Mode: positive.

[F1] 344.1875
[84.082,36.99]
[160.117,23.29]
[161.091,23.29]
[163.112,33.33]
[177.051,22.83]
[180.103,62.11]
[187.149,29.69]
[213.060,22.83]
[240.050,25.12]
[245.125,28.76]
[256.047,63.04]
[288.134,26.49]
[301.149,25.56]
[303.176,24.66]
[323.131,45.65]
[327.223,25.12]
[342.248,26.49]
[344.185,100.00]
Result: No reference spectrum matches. No confident formula. Low-mass fragments fit 84.082 C5H10N+. Commonly read as 84.082 (lysine or pipecolate immonium), though other structures fit. It comes off at 4.4 min.

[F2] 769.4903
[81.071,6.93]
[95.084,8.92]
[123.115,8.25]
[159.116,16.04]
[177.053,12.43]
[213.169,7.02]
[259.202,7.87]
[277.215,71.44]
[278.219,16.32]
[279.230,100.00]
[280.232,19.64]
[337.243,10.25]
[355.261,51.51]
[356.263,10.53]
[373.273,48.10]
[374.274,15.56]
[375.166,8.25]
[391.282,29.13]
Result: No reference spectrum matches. No confident formula. Low-mass fragments fit 159.116 C12H15+, 81.071 C6H9+. It comes off at 5.2 min.

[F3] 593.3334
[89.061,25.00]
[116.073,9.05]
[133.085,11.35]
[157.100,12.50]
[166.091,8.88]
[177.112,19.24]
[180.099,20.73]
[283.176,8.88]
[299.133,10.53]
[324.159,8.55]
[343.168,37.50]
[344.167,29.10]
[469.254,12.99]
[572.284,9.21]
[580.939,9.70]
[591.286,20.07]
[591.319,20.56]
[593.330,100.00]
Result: C33H45N4O6+; most likely C33H44N4O6 as [M+H]+. No structure assigned. This scan alone may not settle the call. It comes off at 4.6 min.
Possible structures for C33H44N4O6 [M+H]+ (probability): CCC1=C(C)C(=O)NC1CC1=NC(=Cc2[nH]c(CC3NC(=O)C(CC)C3C)c(C)c2CCC(=O)O)C(CCC(=O)O)=C1C (in silico) 0.10; CCC=C(C)C(Cc1[nH]c(C=C2N=C(CC3NC(=O)C(C)=C3CC)C(C)=C2CCC(=O)O)c(CCC(=O)O)c1C)NC=O 0.03; other 0.87
Peak formulas, by exact mass: m/z 157.100 C12H13+; m/z 283.176 C13H23N4O3+; m/z 299.133 C12H19N4O5+; m/z 324.159 C20H22NO3+; m/z 343.168 C24H23O2+; m/z 469.254 C28H37O6+; m/z 593.330 C33H45N4O6+ (precursor)

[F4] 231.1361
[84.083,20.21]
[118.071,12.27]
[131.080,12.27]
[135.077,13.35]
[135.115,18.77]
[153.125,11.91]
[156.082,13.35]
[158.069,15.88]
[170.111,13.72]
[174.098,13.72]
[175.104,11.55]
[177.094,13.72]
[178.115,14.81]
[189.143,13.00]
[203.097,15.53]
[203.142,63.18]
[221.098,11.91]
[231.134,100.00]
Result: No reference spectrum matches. No confident formula. Precursor loses CO to 203.142. It comes off at 4.4 min.

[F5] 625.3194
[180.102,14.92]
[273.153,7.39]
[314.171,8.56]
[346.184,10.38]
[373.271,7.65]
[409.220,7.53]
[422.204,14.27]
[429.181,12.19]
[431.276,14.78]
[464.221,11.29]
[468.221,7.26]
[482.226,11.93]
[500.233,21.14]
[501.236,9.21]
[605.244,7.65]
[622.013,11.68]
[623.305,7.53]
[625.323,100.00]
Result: Ion formula probably C33H45N4O8+. This ion alone may not settle the call. It comes off at 5.0 min.
Peak formulas, by exact mass: m/z 180.102 C10H14NO2+; m/z 273.153 C11H21N4O4+; m/z 346.184 C16H28NO7+; m/z 422.204 C24H28N3O4+; m/z 464.221 C31H30NO3+; m/z 500.233 C26H34N3O7+; m/z 625.323 C33H45N4O8+ (precursor)

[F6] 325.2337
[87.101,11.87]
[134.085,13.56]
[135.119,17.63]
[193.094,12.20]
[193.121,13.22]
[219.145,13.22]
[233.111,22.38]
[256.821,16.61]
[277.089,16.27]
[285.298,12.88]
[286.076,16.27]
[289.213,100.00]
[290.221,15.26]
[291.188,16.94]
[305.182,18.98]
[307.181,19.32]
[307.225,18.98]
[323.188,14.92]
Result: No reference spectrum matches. No confident formula. Precursor loses H2O to 307.225, 2 H2O to 289.213. It comes off at 4.8 min.

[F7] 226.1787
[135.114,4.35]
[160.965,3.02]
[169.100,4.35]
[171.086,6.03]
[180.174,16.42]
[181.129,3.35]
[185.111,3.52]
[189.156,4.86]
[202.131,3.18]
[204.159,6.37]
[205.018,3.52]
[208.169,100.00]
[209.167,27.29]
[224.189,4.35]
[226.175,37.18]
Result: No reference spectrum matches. Candidate ion formulas, none certain: C13H24NO2+, score 0.66. The first would be C13H23NO2 as [M+H]+. Under C13H24NO2+: assigned ions: 208.169 C13H22NO+, 180.174 C12H22N+. Precursor loses H2O to 208.169, CH2O2 to 180.174. It comes off at 5.0 min.

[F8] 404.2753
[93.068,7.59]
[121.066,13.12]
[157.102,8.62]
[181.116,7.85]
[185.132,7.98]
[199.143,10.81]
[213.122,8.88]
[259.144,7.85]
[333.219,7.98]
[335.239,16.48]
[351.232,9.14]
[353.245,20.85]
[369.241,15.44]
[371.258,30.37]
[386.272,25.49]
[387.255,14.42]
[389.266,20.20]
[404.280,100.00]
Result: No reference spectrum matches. No confident formula. Low-mass fragments fit 157.102 C12H13+. It comes off at 4.5 min.

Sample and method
Organism: Mus musculus
Acquired on: maXis
Sample metadata: strain: C57Bl/6; health: FVB, NASH driven HCC; time: 5 months; extract: ethanol-water (9:1); treatment: high-fat diet; material: feces; antibiotics: none; method: reverse phase C18, ESI positive, maXis Impact HD
Project: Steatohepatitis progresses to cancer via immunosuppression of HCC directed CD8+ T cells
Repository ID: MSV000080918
